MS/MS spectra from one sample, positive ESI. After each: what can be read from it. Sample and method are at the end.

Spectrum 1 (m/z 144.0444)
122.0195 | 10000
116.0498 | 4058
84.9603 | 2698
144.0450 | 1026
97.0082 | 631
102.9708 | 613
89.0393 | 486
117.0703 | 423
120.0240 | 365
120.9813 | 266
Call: Ion formula probably C9H6NO+. A better scan would help confirm this. Some main peaks are unassigned, so the spectrum may be mixed. It comes off at 183 s.

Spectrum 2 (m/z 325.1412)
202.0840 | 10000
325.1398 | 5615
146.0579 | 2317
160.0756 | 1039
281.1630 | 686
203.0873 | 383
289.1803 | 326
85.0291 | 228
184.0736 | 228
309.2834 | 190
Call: Candidate ion formulas, none certain: C13H26O7P+ 0.37. It comes off at 193 s.

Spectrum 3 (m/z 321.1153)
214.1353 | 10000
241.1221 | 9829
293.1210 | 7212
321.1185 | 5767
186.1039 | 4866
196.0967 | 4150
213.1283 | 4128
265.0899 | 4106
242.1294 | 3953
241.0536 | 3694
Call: Precursor loses CO to 293.1210. It comes off at 195 s.

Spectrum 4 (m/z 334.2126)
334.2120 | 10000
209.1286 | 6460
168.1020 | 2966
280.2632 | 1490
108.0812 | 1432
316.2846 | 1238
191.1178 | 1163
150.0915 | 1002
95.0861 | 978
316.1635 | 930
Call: Ion formula probably C18H28N3O3+. Another ion of the same compound would help confirm this. Confidence 0.57. It comes off at 184 s.
Fragment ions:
  334.2120 = C18H28N3O3+ precursor
  209.1286 = C11H17N2O2+
  191.1178 = C11H15N2O+
  168.1020 = C9H14NO2+
  150.0915 = C9H12NO+
  108.0812 = C7H10N+
  95.0861 = C7H11+

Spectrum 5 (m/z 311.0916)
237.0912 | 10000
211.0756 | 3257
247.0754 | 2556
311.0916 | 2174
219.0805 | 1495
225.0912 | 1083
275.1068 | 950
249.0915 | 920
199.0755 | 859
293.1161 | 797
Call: The ion is C18H15O5+. A better scan would help confirm this. Confidence 0.91. It comes off at 191 s.
Fragment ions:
  311.0916 = C18H15O5+ precursor
  249.0915 = C17H13O2+
  247.0754 = C17H11O2+
  237.0912 = C16H13O2+
  225.0912 = C15H13O2+
  219.0805 = C16H11O+
  211.0756 = C14H11O2+
  199.0755 = C13H11O2+

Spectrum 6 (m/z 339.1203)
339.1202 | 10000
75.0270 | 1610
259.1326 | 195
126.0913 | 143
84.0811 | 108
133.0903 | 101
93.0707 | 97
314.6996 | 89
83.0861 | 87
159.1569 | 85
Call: The ion is C18H20NaO5+. Another ion of the same compound would help confirm this. It comes off at 195 s.

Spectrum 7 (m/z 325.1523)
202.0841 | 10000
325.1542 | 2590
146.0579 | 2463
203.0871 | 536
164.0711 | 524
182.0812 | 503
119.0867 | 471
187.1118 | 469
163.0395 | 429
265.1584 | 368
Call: Ion formula probably C17H22N2NaO3+. A better scan would help confirm this. Confidence 0.89. It comes off at 190 s.
Fragment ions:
  325.1542 = C17H22N2NaO3+ precursor
  202.0841 = C10H13NNaO2+
  187.1118 = C13H15O+
  182.0812 = C9H12NO3+
  164.0711 = C9H10NO2+
  163.0395 = C9H7O3+
  146.0579 = C7H9NNaO+
  119.0867 = C9H11+

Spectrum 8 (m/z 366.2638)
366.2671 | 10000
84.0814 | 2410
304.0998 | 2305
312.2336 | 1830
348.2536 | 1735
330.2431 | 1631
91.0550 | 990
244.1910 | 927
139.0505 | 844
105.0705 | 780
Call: Precursor loses H2O to 348.2536, 2 H2O to 330.2431, 3 H2O to 312.2336. Fragments with one fitting formula: 139.0505 C6H7N2O2+, 105.0705 C8H9+, 91.0550 C7H7+, 84.0814 C5H10N+. Commonly read as 91.0550 (benzyl or tropylium), 84.0814 (lysine or pipecolate immonium), though other structures fit. It comes off at 193 s.

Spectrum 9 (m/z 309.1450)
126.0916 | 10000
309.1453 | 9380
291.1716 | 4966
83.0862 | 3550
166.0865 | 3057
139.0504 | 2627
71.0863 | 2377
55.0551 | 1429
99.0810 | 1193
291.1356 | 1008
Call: Ion C15H21N2O5+, likely [M+H]+ of C15H20N2O5; structure open. A better scan would help confirm this. Confidence 0.86. It comes off at 185 s.
Fragment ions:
  309.1453 = C15H21N2O5+ precursor
  291.1356 = C15H19N2O4+
  166.0865 = C9H12NO2+
  139.0504 = C6H7N2O2+
  126.0916 = C7H12NO+
  99.0810 = C6H11O+
  83.0862 = C6H11+
  71.0863 = C5H11+
  55.0551 = C4H7+

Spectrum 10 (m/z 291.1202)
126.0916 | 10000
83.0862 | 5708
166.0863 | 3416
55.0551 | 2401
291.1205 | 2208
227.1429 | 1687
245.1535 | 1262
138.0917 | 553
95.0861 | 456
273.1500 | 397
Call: Ion formula probably C14H20NaO5+. A better scan would help confirm this. Some main peaks are unassigned, so the spectrum may be mixed. It comes off at 195 s.

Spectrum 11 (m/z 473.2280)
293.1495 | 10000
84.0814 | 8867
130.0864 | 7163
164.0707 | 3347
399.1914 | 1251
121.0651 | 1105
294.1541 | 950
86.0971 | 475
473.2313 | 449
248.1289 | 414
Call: Candidate ion formulas, none certain: C25H33N2O7+ 0.56. If C25H33N2O7+: main product ions: 399.1914 C22H27N2O5+, 293.1495 C15H21N2O4+, 248.1289 C14H18NO3+, 164.0707 C9H10NO2+, 130.0864 C6H12NO2+, 121.0651 C8H9O+, 86.0971 C5H12N+, 84.0814 C5H10N+. It comes off at 188 s.

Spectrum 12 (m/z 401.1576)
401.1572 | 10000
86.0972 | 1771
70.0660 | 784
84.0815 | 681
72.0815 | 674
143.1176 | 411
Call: Fragments with one fitting formula: 86.0972 C5H12N+, 84.0815 C5H10N+, 72.0815 C4H10N+. Commonly read as 86.0972 (leucine or isoleucine immonium), 84.0815 (lysine or pipecolate immonium), though other structures fit. It comes off at 176 s.

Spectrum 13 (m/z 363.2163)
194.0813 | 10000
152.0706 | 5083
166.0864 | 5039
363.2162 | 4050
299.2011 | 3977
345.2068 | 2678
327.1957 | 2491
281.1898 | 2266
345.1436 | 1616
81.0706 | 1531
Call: Ion C21H31O5+, likely [M+H]+ of C21H30O5; structure open. It comes off at 175 s.

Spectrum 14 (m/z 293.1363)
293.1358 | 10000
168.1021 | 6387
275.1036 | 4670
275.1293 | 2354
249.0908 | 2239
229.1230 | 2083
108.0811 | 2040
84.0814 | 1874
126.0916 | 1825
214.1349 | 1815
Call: Fragments with one fitting formula: 126.0916 C7H12NO+, 108.0811 C7H10N+, 84.0814 C5H10N+. Commonly read as 84.0814 (lysine or pipecolate immonium), though other structures fit. It comes off at 194 s.

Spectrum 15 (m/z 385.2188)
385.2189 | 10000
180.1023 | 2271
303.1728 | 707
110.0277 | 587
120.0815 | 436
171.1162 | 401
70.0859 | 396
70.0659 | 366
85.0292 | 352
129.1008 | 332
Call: Fragments with one fitting formula: 120.0815 C8H10N+, 85.0292 C4H5O2+. Commonly read as 120.0815 (phenylalanine immonium), though other structures fit. It comes off at 190 s.

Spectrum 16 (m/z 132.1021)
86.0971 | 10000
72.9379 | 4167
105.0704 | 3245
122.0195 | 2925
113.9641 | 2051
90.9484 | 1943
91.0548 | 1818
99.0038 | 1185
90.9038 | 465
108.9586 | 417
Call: Ion C6H14NO2+, likely [M+H]+ of C6H13NO2; structure open. Some main peaks are unassigned, so the spectrum may be mixed. It comes off at 175 s.

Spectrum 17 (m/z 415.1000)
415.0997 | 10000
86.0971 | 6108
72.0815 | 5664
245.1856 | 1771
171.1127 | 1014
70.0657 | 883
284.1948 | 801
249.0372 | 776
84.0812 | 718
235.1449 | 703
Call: Fragments with one fitting formula: 86.0971 C5H12N+, 84.0812 C5H10N+, 72.0815 C4H10N+, 70.0657 C4H8N+. Commonly read as 86.0971 (leucine or isoleucine immonium), though other structures fit. It comes off at 185 s.

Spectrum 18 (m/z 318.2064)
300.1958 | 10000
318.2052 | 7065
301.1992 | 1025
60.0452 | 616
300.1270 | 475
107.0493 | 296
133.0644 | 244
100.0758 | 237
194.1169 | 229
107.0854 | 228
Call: Precursor loses H2O to 300.1958. Candidate ion formulas, none certain: C19H28NO3+ 0.95. If right, neutral C19H27NO3, [M+H]+. If C19H28NO3+: peaks explained: 300.1958 C19H26NO2+, 60.0452 C2H6NO+. It comes off at 194 s.

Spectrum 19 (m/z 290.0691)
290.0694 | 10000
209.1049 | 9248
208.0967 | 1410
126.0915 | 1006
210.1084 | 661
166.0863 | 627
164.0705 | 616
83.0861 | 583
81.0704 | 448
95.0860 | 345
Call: Candidate ion formulas, none certain: C11H16NO6S+ 0.78. If right, neutral C11H15NO6S, [M+H]+. If C11H16NO6S+: peaks explained: 208.0967 C11H14NO3+, 166.0863 C9H12NO2+, 164.0705 C9H10NO2+, 126.0915 C7H12NO+, 83.0861 C6H11+, 81.0704 C6H9+. It comes off at 188 s.

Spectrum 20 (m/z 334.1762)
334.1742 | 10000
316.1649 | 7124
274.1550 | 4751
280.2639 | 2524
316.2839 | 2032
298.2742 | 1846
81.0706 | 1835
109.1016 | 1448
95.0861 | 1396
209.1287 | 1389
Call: Precursor loses C2H4O2 to 274.1550. Fragments with one fitting formula: 109.1016 C8H13+, 95.0861 C7H11+, 81.0706 C6H9+. It comes off at 182 s.

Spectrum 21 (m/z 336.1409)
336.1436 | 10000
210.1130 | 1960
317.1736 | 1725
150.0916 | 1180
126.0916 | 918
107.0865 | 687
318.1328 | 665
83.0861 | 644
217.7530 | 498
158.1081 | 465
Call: Ion formula probably C15H23NNaO6+. A better scan would help confirm this. Confidence 0.79. It comes off at 198 s.
Fragment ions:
  336.1436 = C15H23NNaO6+ precursor
  318.1328 = C15H21NNaO5+
  210.1130 = C11H16NO3+
  150.0916 = C9H12NO+
  126.0916 = C7H12NO+
  107.0865 = C8H11+
  83.0861 = C6H11+

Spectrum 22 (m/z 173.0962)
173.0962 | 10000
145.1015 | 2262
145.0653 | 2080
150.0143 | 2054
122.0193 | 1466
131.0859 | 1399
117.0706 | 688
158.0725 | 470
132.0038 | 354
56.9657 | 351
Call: Precursor loses CO to 145.1015, C2H4 to 145.0653, C2H2O to 131.0859. Fragments with one fitting formula: 145.1015 C11H13+, 131.0859 C10H11+, 117.0706 C9H9+. It comes off at 193 s.

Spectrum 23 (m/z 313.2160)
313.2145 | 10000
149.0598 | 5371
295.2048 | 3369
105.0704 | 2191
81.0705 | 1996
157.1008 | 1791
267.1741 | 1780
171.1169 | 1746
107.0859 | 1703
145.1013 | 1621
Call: Precursor loses C2H6O to 267.1741. Fragments with one fitting formula: 171.1169 C13H15+, 145.1013 C11H13+, 107.0859 C8H11+, 105.0704 C8H9+, 81.0705 C6H9+. It comes off at 180 s.

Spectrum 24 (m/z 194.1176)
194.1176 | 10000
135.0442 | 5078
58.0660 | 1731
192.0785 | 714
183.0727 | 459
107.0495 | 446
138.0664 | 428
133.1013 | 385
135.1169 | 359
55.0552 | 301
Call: Tentatively (4-carboxyphenyl)methyl-trimethylazanium, C[N+](C)(C)Cc1ccc(C(=O)O)cc1 (C11H16NO2, [M]+). Confidence 0.52. It comes off at 197 s.
Possible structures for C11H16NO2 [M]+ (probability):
  (4-carboxyphenyl)methyl-trimethylazanium, C[N+](C)(C)Cc1ccc(C(=O)O)cc1: 52%
  (3-carboxyphenyl)methyl-trimethylazanium, C[N+](C)(C)Cc1cccc(C(=O)O)c1: 6%
  something else: 42%
Fragment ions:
  194.1176 = C11H16NO2+ precursor
  135.1169 = C10H15+
  135.0442 = C8H7O2+
  133.1013 = C10H13+
  107.0495 = C7H7O+
  58.0660 = C3H8N+
  55.0552 = C4H7+

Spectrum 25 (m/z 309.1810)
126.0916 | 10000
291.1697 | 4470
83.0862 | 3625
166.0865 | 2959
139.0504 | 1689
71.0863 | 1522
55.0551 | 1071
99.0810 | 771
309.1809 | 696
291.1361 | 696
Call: Ion formula probably C16H25N2O4+. The call may need more than this one scan. Confidence 0.53. It comes off at 186 s.
Fragment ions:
  309.1809 = C16H25N2O4+ precursor
  166.0865 = C9H12NO2+
  139.0504 = C6H7N2O2+
  126.0916 = C7H12NO+
  99.0810 = C6H11O+
  83.0862 = C6H11+
  71.0863 = C5H11+
  55.0551 = C4H7+

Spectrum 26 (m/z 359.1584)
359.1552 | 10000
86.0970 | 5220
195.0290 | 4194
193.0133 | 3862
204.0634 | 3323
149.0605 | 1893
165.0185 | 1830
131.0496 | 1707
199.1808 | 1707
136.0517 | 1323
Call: Fragments with one fitting formula: 86.0970 C5H12N+. Commonly read as 86.0970 (leucine or isoleucine immonium), though other structures fit. It comes off at 190 s.

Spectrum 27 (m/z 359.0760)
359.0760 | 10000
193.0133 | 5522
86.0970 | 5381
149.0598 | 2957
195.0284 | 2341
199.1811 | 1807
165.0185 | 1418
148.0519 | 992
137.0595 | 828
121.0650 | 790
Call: Fragments with one fitting formula: 121.0650 C8H9O+, 86.0970 C5H12N+. Commonly read as 86.0970 (leucine or isoleucine immonium), though other structures fit. It comes off at 182 s.

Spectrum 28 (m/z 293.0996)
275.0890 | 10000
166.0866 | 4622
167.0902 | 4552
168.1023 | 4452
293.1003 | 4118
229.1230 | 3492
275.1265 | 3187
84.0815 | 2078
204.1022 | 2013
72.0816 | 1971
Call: Precursor loses H2O to 275.0890. Fragments with one fitting formula: 84.0815 C5H10N+, 72.0816 C4H10N+. Commonly read as 84.0815 (lysine or pipecolate immonium), though other structures fit. It comes off at 181 s.

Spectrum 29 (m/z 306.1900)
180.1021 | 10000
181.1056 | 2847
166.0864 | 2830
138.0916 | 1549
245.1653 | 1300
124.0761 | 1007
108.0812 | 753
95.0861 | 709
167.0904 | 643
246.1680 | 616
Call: Fragments with one fitting formula: 138.0916 C8H12NO+, 124.0761 C7H10NO+, 108.0812 C7H10N+, 95.0861 C7H11+. It comes off at 193 s.

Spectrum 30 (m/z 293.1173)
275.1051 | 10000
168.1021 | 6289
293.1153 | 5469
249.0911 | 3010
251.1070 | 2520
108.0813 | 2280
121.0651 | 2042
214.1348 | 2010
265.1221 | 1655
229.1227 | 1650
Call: Precursor loses CO to 265.1221, C2H2O to 251.1070. Fragments with one fitting formula: 121.0651 C8H9O+, 108.0813 C7H10N+. It comes off at 193 s.

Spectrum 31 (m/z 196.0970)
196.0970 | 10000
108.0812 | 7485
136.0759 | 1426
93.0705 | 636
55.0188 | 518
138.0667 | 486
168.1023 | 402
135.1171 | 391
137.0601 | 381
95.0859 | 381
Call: Ion C10H14NO3+, likely [M+H]+ of C10H13NO3; structure open. Confidence 0.80. It comes off at 192 s.
Possible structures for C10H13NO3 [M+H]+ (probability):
  3-(5-formyl-2,4-dimethyl-1H-pyrrol-3-yl)propanoic acid, Cc1[nH]c(C=O)c(C)c1CCC(=O)O: 50%
  methyl 3-(2-formyl-4-methyl-1H-pyrrol-3-yl)propanoate, COC(=O)CCc1c(C)c[nH]c1C=O: 7%
  3-(4-ethyl-5-formyl-1H-pyrrol-3-yl)propanoic acid, CCc1c(CCC(=O)O)c[nH]c1C=O: 6%
  something else: 37%
Fragment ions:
  196.0970 = C10H14NO3+ precursor
  168.1023 = C9H14NO2+
  137.0601 = C8H9O2+
  136.0759 = C8H10NO+
  108.0812 = C7H10N+
  95.0859 = C7H11+
  93.0705 = C7H9+
  55.0188 = C3H3O+

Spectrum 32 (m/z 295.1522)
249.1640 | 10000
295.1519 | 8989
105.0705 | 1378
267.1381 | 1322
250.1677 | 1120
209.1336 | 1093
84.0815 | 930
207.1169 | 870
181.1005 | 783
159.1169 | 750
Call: Fragments with one fitting formula: 159.1169 C12H15+, 105.0705 C8H9+, 84.0815 C5H10N+. It comes off at 174 s.

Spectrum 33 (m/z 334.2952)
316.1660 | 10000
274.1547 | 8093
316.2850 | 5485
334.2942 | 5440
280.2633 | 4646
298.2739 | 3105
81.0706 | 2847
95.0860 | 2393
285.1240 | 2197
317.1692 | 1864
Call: Precursor loses H2O to 316.2850, 2 H2O to 298.2739, 3 H2O to 280.2633. Fragments with one fitting formula: 95.0860 C7H11+, 81.0706 C6H9+. It comes off at 181 s.

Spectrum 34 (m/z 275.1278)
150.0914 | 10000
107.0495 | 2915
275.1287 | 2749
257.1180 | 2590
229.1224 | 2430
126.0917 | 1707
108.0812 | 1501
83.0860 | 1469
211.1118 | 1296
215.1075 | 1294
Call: Ion formula probably C16H19O4+. It comes off at 187 s.

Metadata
Species: Rattus norvegicus
Instrument: Q Exactive
This injection: time: time point 2; treatment: prebiotic diet (GOS and polydextrose); latitude and longitude as deposited: 42.06 N, 87.67 W; strain: Sprague Dawley; material: feces; extract: methanol-water methanol-water (1:1); method: C18 reverse phase, positive mode, Q Exactive
Project: ONR Primary - Stool and Plasma
Accession: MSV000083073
